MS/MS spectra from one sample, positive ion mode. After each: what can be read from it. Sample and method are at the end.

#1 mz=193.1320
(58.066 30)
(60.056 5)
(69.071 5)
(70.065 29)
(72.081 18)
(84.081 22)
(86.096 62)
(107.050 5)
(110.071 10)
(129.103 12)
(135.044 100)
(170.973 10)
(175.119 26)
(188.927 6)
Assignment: Ion formula probably C9H18N2NaO+. This ion alone may not settle the call. RT = 1.3 min.
Peak assignments: 58.066 C3H8N+; 69.071 C5H9+; 70.065 C4H8N+; 72.081 C4H10N+; 84.081 C5H10N+; 86.096 C5H12N+; 129.103 C6H13N2O+

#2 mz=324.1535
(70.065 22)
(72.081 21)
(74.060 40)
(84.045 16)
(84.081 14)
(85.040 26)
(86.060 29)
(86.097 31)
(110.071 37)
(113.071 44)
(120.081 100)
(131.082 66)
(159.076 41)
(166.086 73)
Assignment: Tentatively Gly-Thr-Phe, CC(O)C(NC(=O)CN)C(=O)NC(Cc1ccccc1)C(=O)O or a related isomer (C15H21N3O5, [M+H]+). Likely class: Carboxylic acids and derivatives. RT = 1.3 min.
Ranked candidates for C15H21N3O5 [M+H]+: Gly-Thr-Phe, CC(O)C(NC(=O)CN)C(=O)NC(Cc1ccccc1)C(=O)O: 0.63; Thr-Gly-Phe, CC(O)C(N)C(=O)NCC(=O)NC(Cc1ccccc1)C(=O)O: 0.05; none of these: 0.32
Peak assignments: 70.065 C4H8N+; 72.081 C4H10N+; 74.060 C3H8NO+; 84.045 C4H6NO+; 84.081 C5H10N+; 85.040 C3H5N2O+; 86.060 C4H8NO+; 86.097 C5H12N+; 110.071 C5H8N3+; 113.071 C5H9N2O+; 120.081 C8H10N+; 131.082 C5H11N2O2+; 159.076 C6H11N2O3+; 166.086 C9H12NO2+

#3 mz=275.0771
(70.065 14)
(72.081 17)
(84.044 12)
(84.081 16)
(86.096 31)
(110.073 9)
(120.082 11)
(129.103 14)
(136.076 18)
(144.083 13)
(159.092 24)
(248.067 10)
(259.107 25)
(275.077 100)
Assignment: Neutral losses: HCN to 248.067. Fragments with one fitting formula: 84.081 C5H10N+, 84.044 C4H6NO+, 72.081 C4H10N+, 70.065 C4H8N+. Formula: undetermined. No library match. RT = 1.4 min

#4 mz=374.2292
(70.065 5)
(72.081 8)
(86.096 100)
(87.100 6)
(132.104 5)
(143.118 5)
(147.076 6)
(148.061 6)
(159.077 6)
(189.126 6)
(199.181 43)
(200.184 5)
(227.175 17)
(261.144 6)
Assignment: Tentatively Ile-Ile-Glu, CCC(C)C(N)C(=O)NC(C(=O)NC(CCC(=O)O)C(=O)O)C(C)CC or a related isomer (C17H31N3O6, [M+H]+). RT = 1.3 min.
Ranked candidates for C17H31N3O6 [M+H]+: Ile-Ile-Glu, CCC(C)C(N)C(=O)NC(C(=O)NC(CCC(=O)O)C(=O)O)C(C)CC: 0.16; Leu-Leu-Glu, CC(C)CC(N)C(=O)NC(CC(C)C)C(=O)NC(CCC(=O)O)C(=O)O: 0.10; Ile-Leu-Glu, CCC(C)C(N)C(=O)NC(CC(C)C)C(=O)NC(CCC(=O)O)C(=O)O: 0.07; Leu-Ile-Glu, CCC(C)C(NC(=O)C(N)CC(C)C)C(=O)NC(CCC(=O)O)C(=O)O: 0.05; none of these: 0.62
Peak assignments: 70.065 C4H8N+; 72.081 C4H10N+; 86.096 C5H12N+; 143.118 C7H15N2O+; 147.076 C5H11N2O3+; 148.061 C5H10NO4+; 159.077 C6H11N2O3+; 199.181 C11H23N2O+; 227.175 C12H23N2O2+; 261.144 C11H21N2O5+

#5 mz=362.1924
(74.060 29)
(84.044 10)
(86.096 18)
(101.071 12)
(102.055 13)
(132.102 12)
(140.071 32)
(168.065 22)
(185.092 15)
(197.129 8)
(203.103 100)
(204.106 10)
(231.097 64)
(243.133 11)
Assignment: Tentatively Thr-Glu-Ile, CCC(C)C(NC(=O)C(CCC(=O)O)NC(=O)C(N)C(C)O)C(=O)O or a related isomer (C15H27N3O7, [M+H]+). Likely class: Polypeptides. RT = 1.3 min.
Ranked candidates for C15H27N3O7 [M+H]+: Thr-Glu-Leu, CC(C)CC(NC(=O)C(CCC(=O)O)NC(=O)C(N)C(C)O)C(=O)O: 0.25; Thr-Glu-Ile, CCC(C)C(NC(=O)C(CCC(=O)O)NC(=O)C(N)C(C)O)C(=O)O: 0.09; none of these: 0.66
Peak assignments: 74.060 C3H8NO+; 84.044 C4H6NO+; 86.096 C5H12N+; 101.071 C4H9N2O+; 102.055 C4H8NO2+; 132.102 C6H14NO2+; 140.071 C7H10NO2+; 168.065 C8H10NO3+; 185.092 C8H13N2O3+; 197.129 C10H17N2O2+; 203.103 C8H15N2O4+; 231.097 C9H15N2O5+; 243.133 C11H19N2O4+

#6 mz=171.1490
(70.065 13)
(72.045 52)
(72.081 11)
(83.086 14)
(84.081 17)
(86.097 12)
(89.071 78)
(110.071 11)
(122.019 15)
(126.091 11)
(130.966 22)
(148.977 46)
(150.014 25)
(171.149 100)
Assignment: [M+H]+ of C9H18N2O; best candidate, uncertain: 3-Cyclohexyl-1,1-dimethylurea, CN(C)C(=O)NC1CCCCC1. RT = 1.3 min.
Ranked candidates for C9H18N2O [M+H]+: 3-Cyclohexyl-1,1-dimethylurea, CN(C)C(=O)NC1CCCCC1: 0.60; none of these: 0.40
Peak assignments: 70.065 C4H8N+; 72.045 C3H6NO+; 72.081 C4H10N+; 83.086 C6H11+; 84.081 C5H10N+; 86.097 C5H12N+; 89.071 C3H9N2O+; 126.091 C7H12NO+; 171.149 C9H19N2O+ (precursor)

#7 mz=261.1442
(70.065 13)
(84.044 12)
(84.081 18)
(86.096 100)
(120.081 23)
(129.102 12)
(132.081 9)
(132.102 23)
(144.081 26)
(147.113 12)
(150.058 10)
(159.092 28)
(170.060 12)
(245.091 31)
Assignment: Tentatively gamma-Glutamylleucine, CC(C)CC(NC(=O)CCC(N)C(=O)O)C(=O)O or a related isomer (C11H20N2O5, [M+H]+). Likely class: Carboxylic acids and derivatives. RT = 1.3 min.
Ranked candidates for C11H20N2O5 [M+H]+: gamma-Glutamylleucine, CC(C)CC(NC(=O)CCC(N)C(=O)O)C(=O)O: 0.50; gamma-Glu-Ile, CCC(C)C(NC(=O)CCC(N)C(=O)O)C(=O)O: 0.05; none of these: 0.45
Peak assignments: 70.065 C4H8N+; 84.044 C4H6NO+; 84.081 C5H10N+; 86.096 C5H12N+; 120.081 C8H10N+; 129.102 C6H13N2O+; 132.081 C9H10N+; 132.102 C6H14NO2+; 144.081 C10H10N+; 147.113 C6H15N2O2+; 159.092 C10H11N2+

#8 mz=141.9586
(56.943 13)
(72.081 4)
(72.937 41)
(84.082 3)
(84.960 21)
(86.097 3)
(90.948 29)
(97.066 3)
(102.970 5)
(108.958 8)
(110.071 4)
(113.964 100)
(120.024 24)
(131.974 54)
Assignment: Reads as inorganic or metal-containing ion. RT = 1.2 min

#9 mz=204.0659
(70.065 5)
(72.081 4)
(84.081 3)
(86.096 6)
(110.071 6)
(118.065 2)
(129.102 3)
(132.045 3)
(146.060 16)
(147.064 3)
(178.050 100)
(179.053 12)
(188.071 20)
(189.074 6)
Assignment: Ion formula probably C11H10NO3+. The call may need more than this one scan. RT = 1.4 min.
Ranked candidates for C11H9NO3 [M+H]+: Indole-3-pyrubate, O=C(O)C(=O)Cc1c[nH]c2ccccc12: 0.11; 1H-indol-3-ylmethyl 2-oxoacetate, O=CC(=O)OCc1c[nH]c2ccccc12: 0.06; none of these: 0.83
Peak assignments: 146.060 C9H8NO+; 178.050 C9H8NO3+

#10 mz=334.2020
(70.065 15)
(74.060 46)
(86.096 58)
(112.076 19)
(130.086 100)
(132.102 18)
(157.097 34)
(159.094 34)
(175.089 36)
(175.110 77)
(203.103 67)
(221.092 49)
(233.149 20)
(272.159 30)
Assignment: Ion formula probably C16H32NO4S+. The call may need more than this one scan. RT = 1.2 min

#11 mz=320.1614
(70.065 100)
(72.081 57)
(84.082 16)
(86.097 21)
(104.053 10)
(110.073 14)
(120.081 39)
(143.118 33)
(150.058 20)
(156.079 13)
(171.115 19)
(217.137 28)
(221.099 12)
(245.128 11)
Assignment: Ion formula probably C16H22N3O4+. This scan alone may not settle the call. RT = 1.2 min.
Peak assignments: 70.065 C4H8N+; 72.081 C4H10N+; 84.082 C5H10N+; 86.097 C5H12N+; 120.081 C8H10N+; 143.118 C7H15N2O+; 245.128 C14H17N2O2+

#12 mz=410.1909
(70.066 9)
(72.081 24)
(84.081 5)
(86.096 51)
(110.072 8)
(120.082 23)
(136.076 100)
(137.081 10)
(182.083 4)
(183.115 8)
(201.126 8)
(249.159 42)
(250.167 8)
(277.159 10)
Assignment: C19H28N3O7+; most likely C19H27N3O7 as [M+H]+. No structure assigned. Likely class: Polypeptides. RT = 1.3 min.
Ranked candidates for C19H27N3O7 [M+H]+: Leu-Tyr-Asp, CC(C)CC(N)C(=O)NC(Cc1ccc(O)cc1)C(=O)NC(CC(=O)O)C(=O)O: 0.25; Ile-Tyr-Asp, CCC(C)C(N)C(=O)NC(Cc1ccc(O)cc1)C(=O)NC(CC(=O)O)C(=O)O: 0.06; none of these: 0.69
Peak assignments: 70.066 C4H8N+; 72.081 C4H10N+; 84.081 C5H10N+; 86.096 C5H12N+; 136.076 C8H10NO+; 201.126 C14H17O+; 249.159 C14H21N2O2+; 250.167 C11H24NO5+

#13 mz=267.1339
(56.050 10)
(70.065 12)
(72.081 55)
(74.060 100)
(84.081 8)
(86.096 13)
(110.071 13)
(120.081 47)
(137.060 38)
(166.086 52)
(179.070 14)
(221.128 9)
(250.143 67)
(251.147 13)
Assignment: Likely H-Thr-Phe-OH, CC(O)C(N)C(=O)NC(Cc1ccccc1)C(=O)O or a close isomer (C13H18N2O4, [M+H]+). Likely class: Carboxylic acids and derivatives. RT = 1.2 min.
Ranked candidates for C13H18N2O4 [M+H]+: H-Thr-Phe-OH, CC(O)C(N)C(=O)NC(Cc1ccccc1)C(=O)O: 0.80; none of these: 0.20
Peak assignments: 56.050 C3H6N+; 70.065 C4H8N+; 72.081 C4H10N+; 74.060 C3H8NO+; 84.081 C5H10N+; 86.096 C5H12N+; 120.081 C8H10N+; 137.060 C8H9O2+; 166.086 C9H12NO2+; 179.070 C10H11O3+; 221.128 C12H17N2O2+

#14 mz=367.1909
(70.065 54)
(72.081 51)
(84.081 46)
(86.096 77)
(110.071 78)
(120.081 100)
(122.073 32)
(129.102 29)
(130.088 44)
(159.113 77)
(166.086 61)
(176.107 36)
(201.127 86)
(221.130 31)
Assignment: Fragments with one fitting formula: 120.081 C8H10N+, 86.096 C5H12N+, 84.081 C5H10N+, 72.081 C4H10N+, 70.065 C4H8N+. Formula: undetermined. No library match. RT = 1.2 min

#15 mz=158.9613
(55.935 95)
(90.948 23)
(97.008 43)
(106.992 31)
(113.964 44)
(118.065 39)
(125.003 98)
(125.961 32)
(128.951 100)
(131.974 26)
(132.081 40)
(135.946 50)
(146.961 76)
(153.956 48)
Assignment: Reads as inorganic or metal-containing ion. RT = 1.2 min

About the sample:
Organism or sample type: Mus musculus
Acquired on: Q-Exactive
Preparation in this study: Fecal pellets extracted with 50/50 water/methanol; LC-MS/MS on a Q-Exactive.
Treatment: intermittent hypoxia (IHH)
Dose: 4 weeks
Medium: high-fat diet
Genotype: LDLR knockout
Cage: 10
Setting: In chamber
Time: collection 4
Latitude and longitude as deposited: 32.84 N, 117.26 W
Material: feces
Extract: 50/50 water/methanol
Project: Mouse Fecal Metabolites
Keywords: Mouse, Fecal, Feces
